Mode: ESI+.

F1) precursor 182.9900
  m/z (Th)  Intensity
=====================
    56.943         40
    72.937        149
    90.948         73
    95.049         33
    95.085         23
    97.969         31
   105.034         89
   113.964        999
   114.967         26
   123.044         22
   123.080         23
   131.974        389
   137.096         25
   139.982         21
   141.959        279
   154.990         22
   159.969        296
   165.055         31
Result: Reads as inorganic or metal-containing ion. (p = 0.80). Retention 70 s.

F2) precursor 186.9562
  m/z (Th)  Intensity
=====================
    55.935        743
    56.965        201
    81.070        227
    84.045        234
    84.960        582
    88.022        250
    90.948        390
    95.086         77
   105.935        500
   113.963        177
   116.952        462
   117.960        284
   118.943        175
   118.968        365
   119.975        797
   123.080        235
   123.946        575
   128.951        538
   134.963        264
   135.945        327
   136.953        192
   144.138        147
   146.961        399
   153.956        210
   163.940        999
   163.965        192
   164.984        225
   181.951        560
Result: Reads as inorganic or metal-containing ion. (p = 0.80). Retention 67 s.

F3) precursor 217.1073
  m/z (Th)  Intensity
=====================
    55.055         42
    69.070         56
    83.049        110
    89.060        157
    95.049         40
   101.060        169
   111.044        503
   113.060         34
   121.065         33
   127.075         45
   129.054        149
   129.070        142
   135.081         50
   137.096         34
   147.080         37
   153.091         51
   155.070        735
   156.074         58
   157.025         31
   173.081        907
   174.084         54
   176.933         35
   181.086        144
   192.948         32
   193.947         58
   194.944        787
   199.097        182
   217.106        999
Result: [M+H]+ of C10H16O5; a weak lead is Lactone G (AA-DEG), O=C1CCCCC(=O)OCCOCCO1 or something close to it. (p = 0.59). Retention 72 s.
Possible structures for C10H16O5 [M+H]+ (probability): Lactone G (AA-DEG), O=C1CCCCC(=O)OCCOCCO1 0.37 | something else 0.63
Peaks: m/z 55.055 C4H7+ | m/z 69.070 C5H9+ | m/z 83.049 C5H7O+ | m/z 89.060 C4H9O2+ | m/z 95.049 C6H7O+ | m/z 101.060 C5H9O2+ | m/z 111.044 C6H7O2+ | m/z 127.075 C7H11O2+ (loss of C3H6O3) | m/z 129.054 C6H9O3+ (loss of C4H8O2) | m/z 135.081 C9H11O+ (loss of CH6O4) | m/z 153.091 C9H13O2+ (loss of CH2O2 + H2O) | m/z 155.070 C8H11O3+ (loss of C2H6O2) | m/z 173.081 C8H13O4+ (loss of C2H4O) | m/z 181.086 C10H13O3+ (loss of 2 H2O) | m/z 199.097 C10H15O4+ (loss of H2O) | m/z 217.106 C10H17O5+ (precursor)

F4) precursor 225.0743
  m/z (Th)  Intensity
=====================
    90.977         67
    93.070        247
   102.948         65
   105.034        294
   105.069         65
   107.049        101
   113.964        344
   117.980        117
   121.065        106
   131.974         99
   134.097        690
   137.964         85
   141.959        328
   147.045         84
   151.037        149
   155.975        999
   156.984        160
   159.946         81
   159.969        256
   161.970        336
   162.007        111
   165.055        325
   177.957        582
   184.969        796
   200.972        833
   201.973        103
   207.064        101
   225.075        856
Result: Precursor loses H2O to 207.064. Small ions: 105.069 C8H9+, 93.070 C7H9+. Retention 68 s.

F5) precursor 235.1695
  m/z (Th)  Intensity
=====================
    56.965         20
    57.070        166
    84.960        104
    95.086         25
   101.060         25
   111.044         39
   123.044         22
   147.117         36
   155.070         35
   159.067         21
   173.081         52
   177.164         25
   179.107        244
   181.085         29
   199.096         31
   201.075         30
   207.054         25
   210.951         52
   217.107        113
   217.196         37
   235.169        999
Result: Tentatively 3,5-Ditert-butyl-4-hydroxybenzaldehyde, CC(C)(C)c1cc(C=O)cc(C(C)(C)C)c1O (C15H22O2, [M+H]+). (p = 0.52). Retention 72 s.
Possible structures for C15H22O2 [M+H]+ (probability): 3,5-Ditert-butyl-4-hydroxybenzaldehyde, CC(C)(C)c1cc(C=O)cc(C(C)(C)C)c1O 0.52 | 3,5-Di-tert-butylsalicylaldehyde, CC(C)(C)c1cc(C=O)c(O)c(C(C)(C)C)c1 0.13 | something else 0.35
Peaks: m/z 57.070 C4H9+ | m/z 95.086 C7H11+ | m/z 101.060 C5H9O2+ | m/z 111.044 C6H7O2+ | m/z 123.044 C7H7O2+ | m/z 147.117 C11H15+ (loss of C4H8O2) | m/z 177.164 C13H21+ (loss of C2H2O2) | m/z 179.107 C11H15O2+ (loss of C4H8) | m/z 235.169 C15H23O2+ (precursor)

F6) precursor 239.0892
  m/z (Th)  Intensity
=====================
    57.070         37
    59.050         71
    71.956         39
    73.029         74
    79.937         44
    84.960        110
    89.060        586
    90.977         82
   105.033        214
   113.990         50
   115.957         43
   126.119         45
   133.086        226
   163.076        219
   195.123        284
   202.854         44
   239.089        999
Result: Small ions: 89.060 C4H9O2+, 73.029 C3H5O2+, 59.050 C3H7O+, 57.070 C4H9+. Often a marker: 89.060 (polyethylene glycol unit); isomers are possible. Retention 68 s.

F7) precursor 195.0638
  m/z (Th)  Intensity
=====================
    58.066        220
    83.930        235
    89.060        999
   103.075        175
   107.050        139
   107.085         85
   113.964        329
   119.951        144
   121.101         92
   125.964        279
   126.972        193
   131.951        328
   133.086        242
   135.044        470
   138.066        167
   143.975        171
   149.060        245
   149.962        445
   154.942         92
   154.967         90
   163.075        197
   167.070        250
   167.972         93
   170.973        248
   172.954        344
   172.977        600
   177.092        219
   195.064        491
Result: Best ion formula, uncertain: C8H12NaO4+. This ion alone may not settle the call. Retention 76 s.

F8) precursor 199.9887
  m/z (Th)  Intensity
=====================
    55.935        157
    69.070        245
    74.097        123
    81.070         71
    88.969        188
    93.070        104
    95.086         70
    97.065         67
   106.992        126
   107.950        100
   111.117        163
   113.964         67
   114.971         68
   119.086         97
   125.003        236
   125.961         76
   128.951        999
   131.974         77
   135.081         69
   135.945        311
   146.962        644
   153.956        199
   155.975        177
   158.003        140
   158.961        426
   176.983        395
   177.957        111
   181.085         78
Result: Reads as inorganic or metal-containing ion. (p = 0.80). Retention 79 s.

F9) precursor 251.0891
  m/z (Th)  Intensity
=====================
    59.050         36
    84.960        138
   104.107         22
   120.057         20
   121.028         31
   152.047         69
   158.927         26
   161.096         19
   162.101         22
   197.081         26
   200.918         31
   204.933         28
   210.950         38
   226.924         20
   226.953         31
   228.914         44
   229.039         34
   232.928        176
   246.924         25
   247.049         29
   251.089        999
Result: Best ion formula, uncertain: C11H16NaO5+. This ion alone may not settle the call. Retention 75 s.

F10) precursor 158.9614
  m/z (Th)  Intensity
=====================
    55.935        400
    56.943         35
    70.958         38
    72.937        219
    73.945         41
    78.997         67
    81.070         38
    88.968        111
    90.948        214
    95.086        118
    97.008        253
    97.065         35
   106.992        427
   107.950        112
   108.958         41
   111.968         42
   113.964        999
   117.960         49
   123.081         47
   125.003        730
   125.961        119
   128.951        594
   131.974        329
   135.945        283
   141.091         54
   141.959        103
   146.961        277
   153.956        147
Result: Reads as inorganic or metal-containing ion. (p = 0.80). Retention 72 s.

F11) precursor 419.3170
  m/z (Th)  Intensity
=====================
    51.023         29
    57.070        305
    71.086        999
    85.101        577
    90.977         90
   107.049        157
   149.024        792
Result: C26H43O4+; most likely C26H42O4 as [M+H]+. No structure assigned. Likely class: Benzene and substituted derivatives. (p = 0.97). Retention 77 s.
Possible structures for C26H42O4 [M+H]+ (probability): Diisononyl phthalate, CC(C)CCCCCCOC(=O)c1ccccc1C(=O)OCCCCCCC(C)C 0.30 | Bis(3,5,5-trimethylhexyl) phthalate, CC(CCOC(=O)c1ccccc1C(=O)OCCC(C)CC(C)(C)C)CC(C)(C)C 0.05 | bis(2,4-dimethylheptyl) benzene-1,2-dicarboxylate, CCCC(C)CC(C)COC(=O)c1ccccc1C(=O)OCC(C)CC(C)CCC 0.03 | something else 0.62
Peaks: m/z 57.070 C4H9+ | m/z 71.086 C5H11+ | m/z 85.101 C6H13+ | m/z 107.049 C7H7O+ | m/z 149.024 C8H5O3+

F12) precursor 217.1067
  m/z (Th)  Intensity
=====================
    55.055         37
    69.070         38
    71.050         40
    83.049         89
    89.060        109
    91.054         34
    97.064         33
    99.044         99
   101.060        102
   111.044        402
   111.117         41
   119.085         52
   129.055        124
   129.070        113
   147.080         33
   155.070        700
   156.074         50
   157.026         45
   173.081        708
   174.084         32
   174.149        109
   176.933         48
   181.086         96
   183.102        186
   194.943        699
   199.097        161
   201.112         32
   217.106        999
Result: [M+H]+ of C10H16O5; a weak lead is Lactone G (AA-DEG), O=C1CCCCC(=O)OCCOCCO1 or something close to it. (p = 0.58). Retention 82 s.
Possible structures for C10H16O5 [M+H]+ (probability): Lactone G (AA-DEG), O=C1CCCCC(=O)OCCOCCO1 0.37 | something else 0.63
Peaks: m/z 55.055 C4H7+ | m/z 69.070 C5H9+ | m/z 71.050 C4H7O+ | m/z 83.049 C5H7O+ | m/z 89.060 C4H9O2+ | m/z 91.054 C7H7+ | m/z 97.064 C6H9O+ | m/z 99.044 C5H7O2+ | m/z 101.060 C5H9O2+ | m/z 111.044 C6H7O2+ | m/z 111.117 C8H15+ | m/z 119.085 C9H11+ (loss of CH6O5) | m/z 129.055 C6H9O3+ (loss of C4H8O2) | m/z 155.070 C8H11O3+ (loss of C2H6O2) | m/z 173.081 C8H13O4+ (loss of C2H4O) | m/z 181.086 C10H13O3+ (loss of 2 H2O) | m/z 199.097 C10H15O4+ (loss of H2O) | m/z 217.106 C10H17O5+ (precursor)

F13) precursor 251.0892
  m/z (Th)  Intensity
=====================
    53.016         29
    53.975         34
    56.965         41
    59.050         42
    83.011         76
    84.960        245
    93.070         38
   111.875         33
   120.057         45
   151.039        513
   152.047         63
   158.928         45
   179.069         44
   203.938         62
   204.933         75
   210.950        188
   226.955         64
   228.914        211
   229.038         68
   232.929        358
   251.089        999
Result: The ion is C11H16NaO5+. This ion alone may not settle the call. Retention 65 s.

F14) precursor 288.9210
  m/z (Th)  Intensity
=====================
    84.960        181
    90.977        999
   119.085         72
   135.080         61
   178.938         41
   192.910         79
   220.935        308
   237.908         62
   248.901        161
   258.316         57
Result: Reads as inorganic or metal-containing ion. (p = 0.80). Retention 71 s.

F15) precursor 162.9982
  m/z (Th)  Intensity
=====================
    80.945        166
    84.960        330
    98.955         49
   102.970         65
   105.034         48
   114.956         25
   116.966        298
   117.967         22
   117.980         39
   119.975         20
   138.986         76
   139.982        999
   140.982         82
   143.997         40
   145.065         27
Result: Reads as inorganic or metal-containing ion. (p = 0.80). Retention 73 s.

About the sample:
Acquired on: Q Exactive
Preparation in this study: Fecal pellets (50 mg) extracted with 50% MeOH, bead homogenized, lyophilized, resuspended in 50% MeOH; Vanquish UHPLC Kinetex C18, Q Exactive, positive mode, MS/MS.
This injection: material: bedding; run type: medium control
Project: ONR RatStudy
